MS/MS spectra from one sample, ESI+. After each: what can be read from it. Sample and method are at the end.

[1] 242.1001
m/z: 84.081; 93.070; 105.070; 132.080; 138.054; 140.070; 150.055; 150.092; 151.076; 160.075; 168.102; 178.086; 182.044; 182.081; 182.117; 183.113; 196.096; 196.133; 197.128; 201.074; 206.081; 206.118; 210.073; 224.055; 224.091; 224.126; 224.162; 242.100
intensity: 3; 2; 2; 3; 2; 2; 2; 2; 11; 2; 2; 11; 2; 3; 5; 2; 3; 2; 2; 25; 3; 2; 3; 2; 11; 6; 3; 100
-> C9H17NNaO5+; most likely C9H17NO5 as [M+Na]+. No structure assigned. Confidence 0.89. Elutes at 58 s.

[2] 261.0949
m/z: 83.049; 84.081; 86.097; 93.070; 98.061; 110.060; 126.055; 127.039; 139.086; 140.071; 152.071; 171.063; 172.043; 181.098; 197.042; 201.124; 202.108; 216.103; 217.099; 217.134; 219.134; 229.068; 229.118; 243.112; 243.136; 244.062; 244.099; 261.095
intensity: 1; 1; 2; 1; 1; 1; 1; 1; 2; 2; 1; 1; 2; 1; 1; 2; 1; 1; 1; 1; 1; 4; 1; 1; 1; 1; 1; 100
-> Losses from the precursor: CH4O to 229.068. Fragments with one fitting formula: 140.071 C7H10NO2+, 139.086 C7H11N2O+, 86.097 C5H12N+. Possible markers: 86.097 (leucine or isoleucine immonium). Elutes at 59 s.

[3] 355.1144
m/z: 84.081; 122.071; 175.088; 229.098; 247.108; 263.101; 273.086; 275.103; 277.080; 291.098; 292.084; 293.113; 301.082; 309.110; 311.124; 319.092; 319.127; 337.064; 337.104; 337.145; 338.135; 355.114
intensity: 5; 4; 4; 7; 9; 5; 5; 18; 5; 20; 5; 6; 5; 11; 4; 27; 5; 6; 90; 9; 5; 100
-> Fragment formulas: 337.104 C15H17N2O7+, 319.092 C15H15N2O6+, 291.098 C14H15N2O5+, 275.103 C14H15N2O4+. C15H19N2O8+; most likely C15H18N2O8 as [M+H]+. No structure assigned. Confidence 0.86. Elutes at 59 s.
Possible structures for C15H18N2O8 [M+H]+ (probability): O=C(O)CCCC(NC=CC1=CC(C(=O)O)=NC(C(=O)O)C1)C(=O)O (in silico), p=0.08; Nc1c(CC(=O)O)c(N)c(CC(=O)O)c(CC(=O)O)c1CCC(=O)O, p=0.04; Nc1c(CCC(=O)O)c(CC(=O)O)c(N)c(CC(=O)O)c1CC(=O)O, p=0.03; something else, p=0.85

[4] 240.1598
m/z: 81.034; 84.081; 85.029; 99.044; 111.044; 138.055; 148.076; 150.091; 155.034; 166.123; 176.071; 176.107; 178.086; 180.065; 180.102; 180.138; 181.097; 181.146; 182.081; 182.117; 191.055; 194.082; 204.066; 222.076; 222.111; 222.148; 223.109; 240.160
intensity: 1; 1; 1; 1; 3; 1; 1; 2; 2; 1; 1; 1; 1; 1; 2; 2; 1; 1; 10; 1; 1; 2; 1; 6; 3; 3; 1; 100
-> Ion formula probably C13H22NO3+. Confidence 0.51. Elutes at 63 s.

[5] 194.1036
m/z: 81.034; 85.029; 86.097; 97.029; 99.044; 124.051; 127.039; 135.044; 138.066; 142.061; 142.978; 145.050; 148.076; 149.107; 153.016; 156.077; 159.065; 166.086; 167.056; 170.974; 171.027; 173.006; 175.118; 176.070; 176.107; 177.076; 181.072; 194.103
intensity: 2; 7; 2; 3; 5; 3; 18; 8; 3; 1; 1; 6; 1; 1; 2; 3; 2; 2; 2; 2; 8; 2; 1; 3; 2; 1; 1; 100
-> Fragments with one fitting formula: 138.066 C6H8N3O+, 124.051 C5H6N3O+, 86.097 C5H12N+. Elutes at 64 s.

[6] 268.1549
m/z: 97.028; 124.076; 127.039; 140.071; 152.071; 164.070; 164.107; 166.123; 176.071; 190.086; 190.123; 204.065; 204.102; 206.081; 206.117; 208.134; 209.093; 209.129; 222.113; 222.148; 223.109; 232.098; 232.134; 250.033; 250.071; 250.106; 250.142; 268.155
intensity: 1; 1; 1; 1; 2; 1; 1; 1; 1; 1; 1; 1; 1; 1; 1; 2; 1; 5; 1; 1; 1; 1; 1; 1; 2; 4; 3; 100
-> Ion formula C14H22NO4+; adduct and structure open. This scan alone may not settle the call. Confidence 0.94. Elutes at 64 s.

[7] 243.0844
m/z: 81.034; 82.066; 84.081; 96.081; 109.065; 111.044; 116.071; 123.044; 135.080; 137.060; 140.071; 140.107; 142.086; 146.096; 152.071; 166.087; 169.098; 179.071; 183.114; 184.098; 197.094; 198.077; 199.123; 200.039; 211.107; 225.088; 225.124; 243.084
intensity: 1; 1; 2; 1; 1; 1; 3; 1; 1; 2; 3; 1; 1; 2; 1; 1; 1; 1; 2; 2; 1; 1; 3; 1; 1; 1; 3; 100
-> Fragments with one fitting formula: 140.071 C7H10NO2+, 84.081 C5H10N+, 82.066 C5H8N+. Possible markers: 84.081 (lysine or pipecolate immonium). Elutes at 65 s.

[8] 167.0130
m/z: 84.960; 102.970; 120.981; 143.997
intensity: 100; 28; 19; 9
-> Likely inorganic or metal-containing ion. Confidence 0.80. Elutes at 66 s.

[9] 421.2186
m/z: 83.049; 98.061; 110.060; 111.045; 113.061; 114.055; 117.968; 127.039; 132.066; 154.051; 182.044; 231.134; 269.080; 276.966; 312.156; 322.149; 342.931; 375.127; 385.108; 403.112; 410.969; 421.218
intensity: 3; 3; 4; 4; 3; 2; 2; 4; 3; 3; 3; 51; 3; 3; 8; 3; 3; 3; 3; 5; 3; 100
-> Tentative formulas, best first: C18H33N2O9+, score 0.14. Fragments with one fitting formula: 127.039 C6H7O3+, 111.045 C6H7O2+, 110.060 C6H8NO+. Elutes at 67 s.

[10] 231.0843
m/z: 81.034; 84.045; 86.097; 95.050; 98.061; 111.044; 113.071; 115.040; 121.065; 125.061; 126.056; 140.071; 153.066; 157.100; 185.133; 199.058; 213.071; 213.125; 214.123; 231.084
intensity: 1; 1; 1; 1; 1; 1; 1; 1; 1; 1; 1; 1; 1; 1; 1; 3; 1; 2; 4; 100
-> Losses from the precursor: CH4O to 199.058. Fragments with one fitting formula: 140.071 C7H10NO2+, 95.050 C6H7O+, 84.045 C4H6NO+. Possible markers: 84.045 (glutamate or glutamine fragment). Elutes at 68 s.

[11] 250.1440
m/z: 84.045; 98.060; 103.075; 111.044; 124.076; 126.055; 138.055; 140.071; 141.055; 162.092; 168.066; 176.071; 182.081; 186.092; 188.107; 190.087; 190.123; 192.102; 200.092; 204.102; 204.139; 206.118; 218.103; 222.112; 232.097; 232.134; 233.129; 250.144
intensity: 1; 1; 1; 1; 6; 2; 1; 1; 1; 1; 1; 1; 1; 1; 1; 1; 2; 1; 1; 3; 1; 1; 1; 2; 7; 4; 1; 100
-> Ion formula C14H20NO3+; adduct and structure open. Confidence 1.00. Elutes at 69 s.

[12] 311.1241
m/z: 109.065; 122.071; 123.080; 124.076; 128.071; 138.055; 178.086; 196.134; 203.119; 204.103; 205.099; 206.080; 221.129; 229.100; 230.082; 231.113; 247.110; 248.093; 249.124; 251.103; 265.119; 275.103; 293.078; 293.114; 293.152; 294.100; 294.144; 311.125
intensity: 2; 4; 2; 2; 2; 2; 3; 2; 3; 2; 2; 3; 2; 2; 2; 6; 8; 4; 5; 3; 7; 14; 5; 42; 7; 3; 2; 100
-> Peaks explained: 293.114 C14H17N2O5+, 275.103 C14H15N2O4+, 265.119 C13H17N2O4+, 251.103 C12H15N2O4+, 249.124 C13H17N2O3+, 231.113 C13H15N2O2+. C14H19N2O6+; most likely C14H18N2O6 as [M+H]+. No structure assigned. Confidence 0.86. Elutes at 70 s.

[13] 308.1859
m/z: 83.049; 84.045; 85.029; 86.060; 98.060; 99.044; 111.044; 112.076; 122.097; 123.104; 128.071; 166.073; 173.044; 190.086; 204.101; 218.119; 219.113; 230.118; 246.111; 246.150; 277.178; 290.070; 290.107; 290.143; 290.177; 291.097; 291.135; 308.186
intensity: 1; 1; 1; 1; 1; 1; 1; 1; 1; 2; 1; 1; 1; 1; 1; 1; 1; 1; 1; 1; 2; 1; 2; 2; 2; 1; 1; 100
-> Ion formula probably C17H26NO4+. Elutes at 73 s.

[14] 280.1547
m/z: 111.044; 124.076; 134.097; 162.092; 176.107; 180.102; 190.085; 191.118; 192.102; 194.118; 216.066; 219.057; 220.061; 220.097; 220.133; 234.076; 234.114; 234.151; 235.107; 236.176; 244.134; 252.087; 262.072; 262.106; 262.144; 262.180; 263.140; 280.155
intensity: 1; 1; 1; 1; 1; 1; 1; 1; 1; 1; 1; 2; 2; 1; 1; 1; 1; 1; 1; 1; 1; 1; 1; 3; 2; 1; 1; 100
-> Ion formula probably C15H22NO4+. Elutes at 73 s.

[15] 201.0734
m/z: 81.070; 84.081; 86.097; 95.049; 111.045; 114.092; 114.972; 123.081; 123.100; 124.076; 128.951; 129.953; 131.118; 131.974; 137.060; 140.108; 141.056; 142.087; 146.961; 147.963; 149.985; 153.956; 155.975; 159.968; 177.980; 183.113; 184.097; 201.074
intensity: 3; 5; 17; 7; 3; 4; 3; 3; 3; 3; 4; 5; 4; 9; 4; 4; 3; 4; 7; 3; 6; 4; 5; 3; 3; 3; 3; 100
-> Fragments with one fitting formula: 124.076 C7H10NO+. Elutes at 75 s.

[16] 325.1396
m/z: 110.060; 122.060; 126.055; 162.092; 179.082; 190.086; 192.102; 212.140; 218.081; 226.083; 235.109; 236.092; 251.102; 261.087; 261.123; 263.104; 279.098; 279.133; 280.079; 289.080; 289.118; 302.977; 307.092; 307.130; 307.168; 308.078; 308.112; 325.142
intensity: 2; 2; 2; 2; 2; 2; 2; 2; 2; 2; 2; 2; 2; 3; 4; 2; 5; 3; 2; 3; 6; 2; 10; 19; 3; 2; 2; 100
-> Losses from the precursor: H2O to 307.130, 2 H2O to 289.118, C2H6O to 279.098, CH2O2 + H2O to 261.123. Fragments with one fitting formula: 126.055 C6H8NO2+, 122.060 C7H8NO+, 110.060 C6H8NO+. Elutes at 80 s.

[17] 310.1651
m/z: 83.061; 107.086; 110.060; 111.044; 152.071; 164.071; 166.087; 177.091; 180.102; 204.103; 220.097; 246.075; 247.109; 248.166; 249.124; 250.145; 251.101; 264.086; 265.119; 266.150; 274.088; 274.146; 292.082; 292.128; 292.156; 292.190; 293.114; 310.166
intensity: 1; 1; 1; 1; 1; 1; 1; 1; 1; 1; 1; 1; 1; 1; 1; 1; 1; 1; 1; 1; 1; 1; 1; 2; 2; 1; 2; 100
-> Ion formula C16H24NO5+; adduct and structure open. Another ion of the same compound would help confirm this. Elutes at 87 s.

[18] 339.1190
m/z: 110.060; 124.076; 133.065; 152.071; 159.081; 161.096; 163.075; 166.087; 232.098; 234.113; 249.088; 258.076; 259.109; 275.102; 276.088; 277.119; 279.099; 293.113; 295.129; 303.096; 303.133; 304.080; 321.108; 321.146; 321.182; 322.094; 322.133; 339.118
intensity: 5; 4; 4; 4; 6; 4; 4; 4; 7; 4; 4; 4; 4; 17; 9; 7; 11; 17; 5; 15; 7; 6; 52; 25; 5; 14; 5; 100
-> C15H19N2O7+; most likely C15H18N2O7 as [M+H]+. No structure assigned. Confidence 0.85. Elutes at 88 s.

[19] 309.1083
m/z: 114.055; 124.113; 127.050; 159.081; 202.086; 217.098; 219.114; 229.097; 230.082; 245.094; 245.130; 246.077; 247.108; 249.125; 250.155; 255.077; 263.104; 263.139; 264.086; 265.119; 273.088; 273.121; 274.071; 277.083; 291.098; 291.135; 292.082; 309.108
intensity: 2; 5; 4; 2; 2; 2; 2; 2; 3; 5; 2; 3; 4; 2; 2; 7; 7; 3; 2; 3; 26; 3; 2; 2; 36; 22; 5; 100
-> C14H17N2O6+; most likely C14H16N2O6 as [M+H]+. No structure assigned. Confidence 0.87. Elutes at 88 s.

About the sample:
Source given for the study: environmental samples
Acquired on: Q Exactive
Study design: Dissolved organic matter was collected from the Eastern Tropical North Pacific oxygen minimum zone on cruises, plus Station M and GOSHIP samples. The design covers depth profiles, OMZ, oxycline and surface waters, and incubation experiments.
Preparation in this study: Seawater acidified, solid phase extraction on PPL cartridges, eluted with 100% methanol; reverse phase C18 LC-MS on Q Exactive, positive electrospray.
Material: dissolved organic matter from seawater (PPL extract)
Extract: solid phase extraction (PPL), methanol
Method: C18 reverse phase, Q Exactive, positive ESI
Study: Lab ETNP 2017 and 2018
